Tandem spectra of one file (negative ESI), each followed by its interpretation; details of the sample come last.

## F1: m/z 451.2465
Ion at 195.006, int. 8 "C5H8O6P-"
Ion at 255.233, int. 76 "C16H31O2-"
Ion at 451.247, int. 100 "precursor"
Annotation?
Likely formula C21H41O8P ([M-H]-, ion C21H40O8P-). Likely class: Glycerophospholipids.

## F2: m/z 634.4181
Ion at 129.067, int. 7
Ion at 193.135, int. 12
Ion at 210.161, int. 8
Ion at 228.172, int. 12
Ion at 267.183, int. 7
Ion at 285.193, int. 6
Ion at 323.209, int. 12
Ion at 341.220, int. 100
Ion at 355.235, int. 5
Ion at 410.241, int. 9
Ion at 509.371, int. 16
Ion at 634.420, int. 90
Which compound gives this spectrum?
Small ions: 129.067 C5H9N2O2-. Ranked ion formulas (unconfirmed): C33H56N5O7-, score 0.12. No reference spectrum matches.

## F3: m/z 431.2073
Ion at 166.999, int. 24
Ion at 182.022, int. 15 "C8H6O5-•"
Ion at 226.012, int. 100 "C9H6O7-•"
Ion at 369.317, int. 23
Ion at 413.307, int. 16
Ion at 431.214, int. 41
Which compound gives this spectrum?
Tentative composition C24H31O7-.
Candidates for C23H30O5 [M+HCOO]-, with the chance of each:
- Anecortave acetate, CC(=O)OCC(=O)C1(O)CCC2C3CCC4=CC(=O)CCC4(C)C3=CCC21C: 0.14
- none of these: 0.86

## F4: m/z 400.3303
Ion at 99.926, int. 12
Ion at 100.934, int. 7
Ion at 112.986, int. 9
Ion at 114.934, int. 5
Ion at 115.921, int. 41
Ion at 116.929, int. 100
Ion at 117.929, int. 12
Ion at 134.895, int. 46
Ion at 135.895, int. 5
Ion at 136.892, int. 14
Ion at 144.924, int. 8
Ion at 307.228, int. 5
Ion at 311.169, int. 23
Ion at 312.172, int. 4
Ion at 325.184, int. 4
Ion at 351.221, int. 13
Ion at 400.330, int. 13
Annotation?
Ion formula C27H43O2-; adduct and structure open. What was isolated is the M+1 isotope of that ion.

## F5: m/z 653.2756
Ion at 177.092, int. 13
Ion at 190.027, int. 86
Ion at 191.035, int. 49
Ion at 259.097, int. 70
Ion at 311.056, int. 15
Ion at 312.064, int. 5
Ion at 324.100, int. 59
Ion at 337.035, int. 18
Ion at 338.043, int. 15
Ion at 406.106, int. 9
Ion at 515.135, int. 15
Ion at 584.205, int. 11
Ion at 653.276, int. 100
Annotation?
Ranked ion formulas (unconfirmed): C39H41O9-, score 0.84. If right, neutral C39H42O9, [M-H]-. Under C39H41O9-: fragment formulas: 515.135 C29H23O9-, 311.056 C17H11O6-, 259.097 C15H15O4-, 191.035 C10H7O4-, 177.092 C11H13O2-. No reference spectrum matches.

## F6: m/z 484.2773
Ion at 73.040, int. 2 "C2H5N2O-"
Ion at 98.025, int. 6 "C4H4NO2-"
Ion at 115.051, int. 11 "C4H7N2O2-"
Ion at 129.103, int. 5 "C6H13N2O-"
Ion at 141.067, int. 8 "C6H9N2O2-"
Ion at 193.134, int. 4 "C11H17N2O-"
Ion at 210.161, int. 6 "C11H20N3O-"
Ion at 211.145, int. 3 "C11H19N2O2-"
Ion at 228.171, int. 12 "C11H22N3O2-"
Ion at 267.182, int. 3
Ion at 285.193, int. 3 "C13H25N4O3-"
Ion at 309.193, int. 3
Ion at 309.230, int. 2 "C16H29N4O2-"
Ion at 327.204, int. 30 "C15H27N4O4-"
Ion at 385.245, int. 3 "C18H33N4O5- loss of C4H5NO2"
Ion at 442.267, int. 2 "C20H36N5O6- loss of C2H2O"
Ion at 452.252, int. 3 "C21H34N5O6- loss of CH4O"
Ion at 484.278, int. 100 "precursor"
What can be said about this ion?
Tentative composition C22H38N5O7-.

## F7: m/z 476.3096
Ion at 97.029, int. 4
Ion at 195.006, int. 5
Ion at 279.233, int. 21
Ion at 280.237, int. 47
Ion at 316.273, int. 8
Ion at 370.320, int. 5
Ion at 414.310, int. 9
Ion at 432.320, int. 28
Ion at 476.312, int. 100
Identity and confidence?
Ion formula C28H43O6-; adduct and structure open. What was isolated is the M+1 isotope of that ion.

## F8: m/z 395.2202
Ion at 78.959, int. 21 "O3P-"
Ion at 152.996, int. 100 "C3H6O5P-"
Ion at 395.220, int. 80 "precursor"
Annotation?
Likely the lipid LPA 15:0 (C18H37O7P, [M-H]-).

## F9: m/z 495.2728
Ion at 152.996, int. 10 "C3H6O5P-"
Ion at 195.006, int. 10 "C5H8O6P-"
Ion at 256.236, int. 11
Ion at 281.249, int. 94 "C18H33O2-"
Ion at 477.262, int. 79 "C23H42O8P- loss of H2O"
Ion at 495.275, int. 100 "precursor"
What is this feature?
Likely formula C23H45O9P ([M-H]-, ion C23H44O9P-). Likely class: Glycerophospholipids.

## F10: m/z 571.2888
Ion at 99.926, int. 7
Ion at 112.986, int. 16
Ion at 115.921, int. 31
Ion at 116.929, int. 39
Ion at 134.895, int. 30
Ion at 136.892, int. 9
Ion at 271.228, int. 100 "C16H31O3-"
Ion at 272.231, int. 17
Ion at 386.291, int. 8
Ion at 401.233, int. 7 "C24H33O5-"
Ion at 433.236, int. 85 "C21H38O7P-"
Ion at 434.239, int. 20
Ion at 459.311, int. 33
Ion at 460.315, int. 10
Ion at 473.291, int. 6
Ion at 475.246, int. 11 "C23H40O8P- loss of C2H8O4"
Ion at 493.257, int. 9 "C23H42O9P- loss of C2H6O3"
Ion at 571.289, int. 10 "precursor"
What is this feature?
Tentative composition C25H48O12P-.

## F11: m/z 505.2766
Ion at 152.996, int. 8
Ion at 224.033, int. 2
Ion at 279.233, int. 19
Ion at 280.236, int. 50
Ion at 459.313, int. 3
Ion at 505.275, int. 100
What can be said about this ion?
Ion formula C24H43NO8P-; adduct and structure open. What was isolated is the M+1 isotope of that ion.

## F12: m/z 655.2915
Ion at 109.030, int. 28 "C6H5O2-"
Ion at 455.150, int. 33 "C28H23O6-"
Ion at 473.161, int. 54 "C28H25O7-"
Ion at 517.150, int. 100 "C29H25O9-"
Ion at 586.221, int. 54 "C34H34O9-•"
Best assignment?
Tentative composition C39H43O9-. A better scan would help confirm this.

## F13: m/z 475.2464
Ion at 78.959, int. 26 "O3P-"
Ion at 120.970, int. 7 "C2H2O4P-"
Ion at 123.082, int. 26 "C8H11O-"
Ion at 129.056, int. 28 "C6H9O3-"
Ion at 152.996, int. 9 "C3H6O5P-"
Ion at 167.071, int. 27 "C9H11O3-"
Ion at 185.082, int. 20 "C9H13O4-"
Ion at 195.006, int. 10 "C5H8O6P-"
Ion at 279.233, int. 100 "C18H31O2-"
Ion at 475.246, int. 48 "precursor"
Identity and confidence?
Likely the lipid PA 20:2 (C23H41O8P, [M-H]-).

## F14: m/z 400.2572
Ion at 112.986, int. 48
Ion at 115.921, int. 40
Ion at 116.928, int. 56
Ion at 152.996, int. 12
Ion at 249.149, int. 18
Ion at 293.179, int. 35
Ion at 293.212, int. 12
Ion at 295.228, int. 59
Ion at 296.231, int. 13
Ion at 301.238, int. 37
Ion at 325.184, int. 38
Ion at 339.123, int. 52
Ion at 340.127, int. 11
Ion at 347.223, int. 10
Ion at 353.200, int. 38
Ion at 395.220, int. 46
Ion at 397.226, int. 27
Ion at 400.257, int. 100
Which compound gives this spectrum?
Ion formula C25H35O4-; adduct and structure open. What was isolated is the M+1 isotope of that ion.

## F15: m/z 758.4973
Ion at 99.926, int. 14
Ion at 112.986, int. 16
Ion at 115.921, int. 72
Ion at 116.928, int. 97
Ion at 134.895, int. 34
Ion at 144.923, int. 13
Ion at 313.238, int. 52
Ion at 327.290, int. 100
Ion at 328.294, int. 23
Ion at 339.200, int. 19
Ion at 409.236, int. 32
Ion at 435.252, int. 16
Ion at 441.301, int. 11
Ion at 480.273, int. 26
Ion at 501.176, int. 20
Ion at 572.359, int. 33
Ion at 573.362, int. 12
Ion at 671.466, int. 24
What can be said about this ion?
A weak lead: PS 34:2, C40H74NO10P, [M-H]-.

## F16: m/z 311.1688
Ion at 183.012, int. 2 "C8H7O3S-"
Ion at 184.020, int. 1 "C8H8O3S-•"
Ion at 216.010, int. 1
Ion at 311.169, int. 100 "precursor"
Annotation?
[M-H]- of C17H28O3S; a weak lead is 4-undecan-2-ylbenzenesulfonic acid, CCCCCCCCCC(C)c1ccc(S(=O)(=O)O)cc1 or something close to it. Likely class: Benzene and substituted derivatives.
Candidates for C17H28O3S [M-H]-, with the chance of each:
- 4-undecan-2-ylbenzenesulfonic acid, CCCCCCCCCC(C)c1ccc(S(=O)(=O)O)cc1: 0.16
- 4-undecan-3-ylbenzenesulfonic acid, CCCCCCCCC(CC)c1ccc(S(=O)(=O)O)cc1: 0.05
- C11-LAS, CCCCCCC(CCCC)c1ccc(S(=O)(=O)O)cc1: 0.04
- none of these: 0.75

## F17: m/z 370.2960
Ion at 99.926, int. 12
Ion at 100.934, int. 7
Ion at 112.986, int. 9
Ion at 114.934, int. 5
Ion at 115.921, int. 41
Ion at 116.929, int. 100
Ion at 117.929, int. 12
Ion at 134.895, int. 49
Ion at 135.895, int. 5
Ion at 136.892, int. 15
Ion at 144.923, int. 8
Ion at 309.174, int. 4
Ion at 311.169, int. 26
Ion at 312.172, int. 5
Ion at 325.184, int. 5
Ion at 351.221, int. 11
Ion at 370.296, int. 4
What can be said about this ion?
Ion formula C21H40NO4-; adduct and structure open. A better scan would help confirm this. Much of the strong signal is not assigned to this ion.

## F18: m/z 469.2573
Ion at 78.959, int. 5 "O3P-"
Ion at 138.980, int. 5 "C2H4O5P-"
Ion at 152.996, int. 6 "C3H6O5P-"
Ion at 195.006, int. 11 "C5H8O6P-"
Ion at 255.233, int. 100 "C16H31O2-"
Ion at 451.247, int. 86 "C21H40O8P- loss of H2O"
Ion at 469.257, int. 84 "precursor"
Identity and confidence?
Likely formula C21H43O9P ([M-H]-, ion C21H42O9P-). Likely class: Glycerophospholipids.
Candidates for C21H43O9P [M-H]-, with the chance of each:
- CCCCCCCCCCCCCCCC(=O)OCC(O)COP(=O)(O)OCC(O)O (in silico): 0.10
- none of these: 0.90

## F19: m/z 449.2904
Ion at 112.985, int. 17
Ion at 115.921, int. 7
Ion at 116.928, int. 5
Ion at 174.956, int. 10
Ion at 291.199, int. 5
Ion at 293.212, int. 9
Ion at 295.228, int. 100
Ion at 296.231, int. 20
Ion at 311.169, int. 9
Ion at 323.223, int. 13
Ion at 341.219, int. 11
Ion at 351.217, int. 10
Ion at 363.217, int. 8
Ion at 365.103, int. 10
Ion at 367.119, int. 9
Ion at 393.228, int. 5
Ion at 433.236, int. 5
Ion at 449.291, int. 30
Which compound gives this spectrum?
Ranked ion formulas (unconfirmed): C26H41O6-, score 0.48. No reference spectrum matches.

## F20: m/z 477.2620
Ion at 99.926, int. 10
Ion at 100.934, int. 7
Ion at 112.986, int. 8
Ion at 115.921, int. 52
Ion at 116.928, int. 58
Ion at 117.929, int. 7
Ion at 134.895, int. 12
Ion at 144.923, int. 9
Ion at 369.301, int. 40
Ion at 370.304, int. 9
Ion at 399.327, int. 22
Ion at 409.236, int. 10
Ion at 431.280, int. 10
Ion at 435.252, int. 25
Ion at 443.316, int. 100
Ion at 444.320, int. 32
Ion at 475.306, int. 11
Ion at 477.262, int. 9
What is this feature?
Ion formula C23H42O8P-; adduct and structure open. A better scan would help confirm this. Much of the strong signal is not assigned to this ion.

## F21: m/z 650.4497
Ion at 129.067, int. 7 "C5H9N2O2-"
Ion at 207.150, int. 12 "C12H19N2O-"
Ion at 224.177, int. 7 "C12H22N3O-"
Ion at 242.187, int. 12 "C12H24N3O2-"
Ion at 281.198, int. 6
Ion at 299.208, int. 8 "C14H27N4O3-"
Ion at 337.225, int. 11 "C17H29N4O3-"
Ion at 341.219, int. 8 "C16H29N4O4-"
Ion at 355.235, int. 100 "C17H31N4O4-"
Ion at 424.257, int. 10 "C20H34N5O5-"
Ion at 480.283, int. 4 "C23H38N5O6-"
Ion at 525.402, int. 16 "C28H53N4O5-"
Ion at 650.451, int. 97 "precursor"
Best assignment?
Likely formula C34H61N5O7 ([M-H]-, ion C34H60N5O7-). This ion alone may not settle the call.

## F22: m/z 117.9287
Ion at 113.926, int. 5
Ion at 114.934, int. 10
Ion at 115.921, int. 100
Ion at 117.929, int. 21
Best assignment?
Reads as inorganic or metal-containing ion.

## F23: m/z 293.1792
Ion at 96.960, int. 100 "HO4S-"
Ion at 206.046, int. 8
Ion at 293.179, int. 78 "precursor"
Annotation?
Likely formula C14H30O4S ([M-H]-, ion C14H29O4S-). Likely class: Organic sulfuric acids and derivatives. A better scan would help confirm this.
Candidates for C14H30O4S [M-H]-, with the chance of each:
- Myristyl sulfate, CCCCCCCCCCCCCCOS(=O)(=O)O: 0.30
- sodium-tetradecyl-sulfate, CCCCC(CC)CCC(CC(C)C)OS(=O)(=O)O: 0.12
- none of these: 0.58

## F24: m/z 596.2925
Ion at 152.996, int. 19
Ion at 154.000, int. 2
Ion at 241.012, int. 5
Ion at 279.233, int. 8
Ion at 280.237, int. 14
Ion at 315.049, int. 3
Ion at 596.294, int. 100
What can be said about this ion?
Likely the lipid LPI 18:2 (C27H49O12P, [M-H]-). What was isolated is the M+1 isotope of that ion.

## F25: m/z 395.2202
Ion at 78.959, int. 26 "O3P-"
Ion at 152.996, int. 100 "C3H6O5P-"
Ion at 327.291, int. 13
Ion at 395.221, int. 71 "precursor"
What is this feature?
Likely the lipid LPA 15:0 (C18H37O7P, [M-H]-).
